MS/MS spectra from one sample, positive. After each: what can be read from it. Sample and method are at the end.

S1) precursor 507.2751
85.0344 8 / 107.0909 3 / 111.0486 2 / 119.0909 8 = C6H15S+ / 123.0852 4 / 126.0270 31 / 137.1008 9 / 144.1071 10 / 161.1383 3 = C9H21S+ / 162.1171 5 / 175.1517 10 / 176.1567 3 / 185.1367 13 = C11H21S+ / 193.1622 4 / 203.1469 17 = C11H23OS+ / 204.1499 3 / 221.1572 31 = C11H25O2S+ / 222.1613 6 / 323.1884 3 / 328.1608 4 = C16H26NO4S+ (C7H17NO4 lost) / 346.1719 5 = C16H28NO5S+ (C7H15NO3 lost) / 381.2773 9 / 382.2618 62 / 383.2650 16 / 384.2666 3 / 435.2586 20 = C20H39N2O6S+ (C3H4O2 lost) / 436.2576 4 / 507.2764 100 = C23H43N2O8S+ (precursor)
Call: Best ion formula, uncertain: C23H43N2O8S+. Observed at 4.2 min.

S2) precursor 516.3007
126.0266 100 / 128.0219 6 / 133.1058 7 = C7H17S+ / 145.1045 8 = C8H17S+ / 147.1209 14 = C8H19S+ / 159.1220 29 = C9H19S+ / 161.1364 21 = C9H21S+ / 173.1365 10 = C10H21S+ / 175.1166 7 = C9H19OS+ / 175.1508 10 / 177.1313 7 = C9H21OS+ / 185.1370 8 = C11H21S+ / 189.1308 8 = C10H21OS+ / 199.1509 13 / 208.0682 21 / 209.1371 6 = C13H21S+ / 211.1519 6 = C13H23S+ / 213.1683 12 = C13H25S+ / 223.1520 6 = C14H23S+ / 227.1468 8 = C13H23OS+ / 227.1836 6 = C14H27S+ / 241.1625 8 / 288.1295 6 = C13H22NO4S+ / 300.1291 10 = C14H22NO4S+ / 314.1452 7 = C15H24NO4S+ / 319.2449 25 / 320.2471 6 / 337.2555 65 / 338.2596 19 / 355.2666 26 / 356.2693 8 / 462.2697 67 = C26H40NO4S+ (3 H2O lost) / 463.2738 18 / 464.2717 6 / 480.2800 27 = C26H42NO5S+ (2 H2O lost) / 481.2833 9
Call: Composition C26H46NO7S+; not identified further. Likely class: Steroids and steroid derivatives. Observed at 4.2 min.

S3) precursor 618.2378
148.0086 84 = C4H6NO3S+ / 337.2546 10 / 359.2357 7 / 377.2466 8 / 393.2433 7 / 395.2575 61 / 396.2623 19 / 411.2485 5 / 413.2697 5 / 462.2712 19 / 463.2735 7 / 464.2732 6 / 484.2509 82 / 485.2554 30 / 486.2469 5 / 500.2209 7 = C24H38NO6S2+ (C2H7NaO4 lost) / 502.2617 95 / 503.2643 26 / 504.2500 9 / 518.2279 8 / 520.2712 100 = C26H43NNaO6S+ (H2O4S lost) / 521.2738 35 / 522.2484 32 / 523.2544 9 / 536.2385 28 / 537.2452 7 / 538.2808 27 = C26H45NNaO7S+ (SO3 lost) / 539.2834 6
Call: Tentatively 3-Sulfocholyltaurine, CC(CCC(=O)NCCS(=O)(=O)O)C1CCC2C3C(O)CC4CC(OS(=O)(=O)O)CCC4(C)C3CC(O)C12C or a related isomer (C26H45NO10S2, [M+Na]+). Likely class: Steroids and steroid derivatives. Observed at 4.2 min.
Chance of each structure for C26H45NO10S2 [M+Na]+: 3-Sulfocholyltaurine, CC(CCC(=O)NCCS(=O)(=O)O)C1CCC2C3C(O)CC4CC(OS(=O)(=O)O)CCC4(C)C3CC(O)C12C (13%); CC(CCC(=O)NCCS(=O)(=O)O)C1CCC2C3C(OS(=O)(=O)O)CC4CC(O)CCC4(C)C3CC(O)C12C (9%); CC(CCC(=O)NCCS(=O)(=O)O)C1CCC2C3C(OS(=O)(=O)O)C(O)C4CC(O)CCC4(C)C3CCC12C (7%); not listed (71%)

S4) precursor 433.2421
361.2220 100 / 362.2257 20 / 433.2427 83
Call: Ion C19H38NaO9+, likely [M+Na]+ of C19H38O9; structure open. Likely class: Carboxylic acids and derivatives. Observed at 4.3 min.
Chance of each structure for C19H38O9 [M+Na]+: CCCCOCCOCCOCCOCCOCCOCCOCCC(=O)O (23%); not listed (77%)

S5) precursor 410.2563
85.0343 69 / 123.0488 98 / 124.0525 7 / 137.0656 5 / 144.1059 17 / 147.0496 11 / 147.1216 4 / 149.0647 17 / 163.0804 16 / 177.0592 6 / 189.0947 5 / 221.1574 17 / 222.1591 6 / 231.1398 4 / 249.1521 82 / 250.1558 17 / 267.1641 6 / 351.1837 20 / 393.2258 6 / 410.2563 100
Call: Best ion formula, uncertain: C22H36NO6+. Much of the strong signal is not assigned to this ion. Observed at 4.3 min.

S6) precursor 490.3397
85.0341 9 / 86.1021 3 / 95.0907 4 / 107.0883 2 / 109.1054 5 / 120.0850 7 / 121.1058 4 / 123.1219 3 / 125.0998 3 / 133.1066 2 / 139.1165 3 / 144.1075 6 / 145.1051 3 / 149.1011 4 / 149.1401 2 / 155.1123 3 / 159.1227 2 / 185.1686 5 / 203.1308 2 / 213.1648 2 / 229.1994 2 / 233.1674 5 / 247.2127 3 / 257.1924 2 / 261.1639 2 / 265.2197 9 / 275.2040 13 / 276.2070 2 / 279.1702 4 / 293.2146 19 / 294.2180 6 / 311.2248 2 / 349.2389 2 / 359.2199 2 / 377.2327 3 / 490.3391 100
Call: Fragments with one fitting formula: 149.1401 C5H17N4O+. Formula: undetermined. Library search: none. Observed at 4.3 min.

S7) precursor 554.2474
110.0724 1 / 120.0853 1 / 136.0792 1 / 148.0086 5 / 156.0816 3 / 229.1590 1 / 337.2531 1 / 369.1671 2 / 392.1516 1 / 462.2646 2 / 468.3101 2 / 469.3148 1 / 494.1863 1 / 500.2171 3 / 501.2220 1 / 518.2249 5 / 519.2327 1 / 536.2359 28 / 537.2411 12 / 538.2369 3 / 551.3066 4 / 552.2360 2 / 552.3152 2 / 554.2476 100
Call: Neutral losses: H2O to 536.2359, 2 H2O to 518.2249, 3 H2O to 500.2171. Formula: undetermined. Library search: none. Observed at 4.3 min.

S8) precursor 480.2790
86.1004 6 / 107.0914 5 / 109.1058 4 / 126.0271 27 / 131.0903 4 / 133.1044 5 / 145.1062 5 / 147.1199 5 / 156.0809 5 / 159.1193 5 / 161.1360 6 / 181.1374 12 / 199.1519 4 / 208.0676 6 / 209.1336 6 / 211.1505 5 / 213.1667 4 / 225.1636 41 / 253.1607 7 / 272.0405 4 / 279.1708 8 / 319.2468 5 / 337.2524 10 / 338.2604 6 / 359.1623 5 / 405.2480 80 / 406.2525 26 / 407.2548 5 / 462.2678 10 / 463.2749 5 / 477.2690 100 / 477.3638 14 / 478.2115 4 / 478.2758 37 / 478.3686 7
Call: Composition C26H42NO5S+; not identified further. This scan alone may not settle the call. Much of the strong signal is not assigned to this ion. Observed at 4.3 min.

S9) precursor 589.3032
343.1681 100 / 344.1724 25 / 466.2359 8 = C26H32N3O5+ (C7H9NO lost) / 467.2421 7 = C28H35O6+ (C5H6N4 lost) / 589.3040 6 = C33H41N4O6+ (precursor)
Call: Tentatively C=CC1=C(C)C(CC2=NC(=Cc3[nH]c(CC4NC(=O)C(C)=C4CC)c(C)c3CCC(=O)O)C(CCC(=O)O)=C2C)NC1=O (C33H40N4O6, [M+H]+). Observed at 4.3 min.
Chance of each structure for C33H40N4O6 [M+H]+: C=CC1=C(C)C(CC2=NC(=Cc3[nH]c(CC4NC(=O)C(C)=C4CC)c(C)c3CCC(=O)O)C(CCC(=O)O)=C2C)NC1=O (55%); not listed (45%)

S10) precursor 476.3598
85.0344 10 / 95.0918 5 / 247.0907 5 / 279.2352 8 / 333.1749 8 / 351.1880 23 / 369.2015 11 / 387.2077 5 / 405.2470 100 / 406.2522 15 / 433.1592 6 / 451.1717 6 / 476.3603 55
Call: Best ion formula, uncertain: C25H50NO7+. Much of the strong signal is not assigned to this ion. Observed at 4.4 min.

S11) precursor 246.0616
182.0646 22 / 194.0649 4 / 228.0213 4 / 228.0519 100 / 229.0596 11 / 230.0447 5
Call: Best ion formula, uncertain: C13H12NO2S+. This scan alone may not settle the call. Observed at 4.4 min.

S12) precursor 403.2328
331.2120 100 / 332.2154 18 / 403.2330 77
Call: Ion C18H36NaO8+, likely [M+Na]+ of C18H36O8; structure open. Observed at 4.5 min.
Chance of each structure for C18H36O8 [M+Na]+: CC(O)COC(C)COC(C)COC(C)COC(C)COCCC(=O)O (30%); CCC(C)COCCOCCOCCOCCOCCOCCC(=O)O (12%); CC(O)COC(C)COC(C)COC(C)COC(C)COC(C)C(=O)O (in silico) (3%); not listed (55%)

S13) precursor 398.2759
72.0855 5 / 83.0905 6 / 85.0334 9 / 93.0766 4 / 95.0914 8 / 103.0807 6 / 107.0921 5 / 119.0890 5 / 121.1063 6 / 131.0756 12 / 133.1046 7 / 135.1200 4 / 145.0708 5 / 147.0858 5 / 147.1221 4 / 173.1412 5 / 175.1546 5 / 229.2005 7 / 329.1977 18 / 331.0789 5 / 331.2127 100 = C17H31O6+ (CH9NO2 lost) / 337.0774 6 / 346.0868 17 / 346.2781 5 / 348.2928 4 / 363.3007 6 / 364.2874 7 / 379.2473 4 / 381.3110 9 / 382.3178 5 / 396.2479 10
Call: Ion C18H40NO8+, likely [M+NH4]+ of C18H36O8; structure open. Another ion of the same compound would help confirm this. Observed at 4.5 min.

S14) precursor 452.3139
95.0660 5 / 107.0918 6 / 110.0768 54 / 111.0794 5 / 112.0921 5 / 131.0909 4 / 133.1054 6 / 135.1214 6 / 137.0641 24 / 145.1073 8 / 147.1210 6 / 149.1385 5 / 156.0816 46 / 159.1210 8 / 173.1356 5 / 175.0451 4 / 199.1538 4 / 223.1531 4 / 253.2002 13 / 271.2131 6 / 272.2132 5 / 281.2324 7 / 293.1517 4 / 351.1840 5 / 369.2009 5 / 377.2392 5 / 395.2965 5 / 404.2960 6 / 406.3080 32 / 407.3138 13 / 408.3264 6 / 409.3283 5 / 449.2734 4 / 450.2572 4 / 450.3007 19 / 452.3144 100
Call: Best ion formula, uncertain: C24H42N3O5+. Observed at 4.5 min.

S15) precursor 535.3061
85.0341 10 / 121.1063 8 / 126.0270 37 / 133.1063 5 = C7H17S+ / 135.1217 5 / 137.1003 6 / 144.1066 12 / 147.1209 6 = C8H19S+ / 148.0087 21 = C4H6NO3S+ / 149.1025 3 / 151.1169 4 / 162.1177 4 / 203.1855 5 = C12H27S+ / 213.1677 8 = C13H25S+ / 221.1943 4 / 231.1780 7 = C13H27OS+ / 249.1894 33 = C13H29O2S+ / 250.1939 6 / 333.2110 3 = C17H33O4S+ / 337.2551 4 / 351.2215 6 / 356.1916 4 = C18H30NO4S+ (C7H17NO4 lost) / 374.2028 5 = C18H32NO5S+ (C7H15NO3 lost) / 395.2565 3 / 409.3094 12 / 410.2924 73 / 411.2958 23 / 413.2694 6 / 447.2453 4 = C22H39O7S+ (C3H8N2O lost) / 462.2664 6 / 463.2836 3 / 484.2484 10 / 502.2612 5 / 520.2696 5 / 533.3012 4 / 535.3071 100
Call: Best ion formula, uncertain: C25H47N2O8S+. Observed at 4.6 min.
Chance of each structure for C25H46N2O8S [M+H]+: C[N+](C)(C)CC(CC(=O)[O-])OC(=O)CCCCCCCC=CCCCCCC(=O)NCCS(=O)(=O)O (in silico) (22%); not listed (78%)

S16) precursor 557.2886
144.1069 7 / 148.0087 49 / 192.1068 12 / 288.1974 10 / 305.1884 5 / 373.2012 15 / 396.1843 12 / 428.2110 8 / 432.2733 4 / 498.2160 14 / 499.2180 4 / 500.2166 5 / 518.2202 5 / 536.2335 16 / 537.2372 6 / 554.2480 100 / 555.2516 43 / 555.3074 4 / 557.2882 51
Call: Best ion formula, uncertain: C25H46N2NaO8S+. Another ion of the same compound would help confirm this. Observed at 4.7 min.

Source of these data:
Source: Mus musculus
Acquired on: impact
Preparation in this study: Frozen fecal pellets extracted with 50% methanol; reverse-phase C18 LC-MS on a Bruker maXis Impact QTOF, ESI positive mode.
This injection: health: healthy; treatment: uninfected control; infection phase: post; time: day 3 post-infection; method: LC-MS C18 positive ESI, maXis Impact; latitude and longitude as deposited: 32.84 N, 117.26 W; extract: 50% methanol; material: feces
Keywords: Chagas, fecal, Trypanosoma cruzi
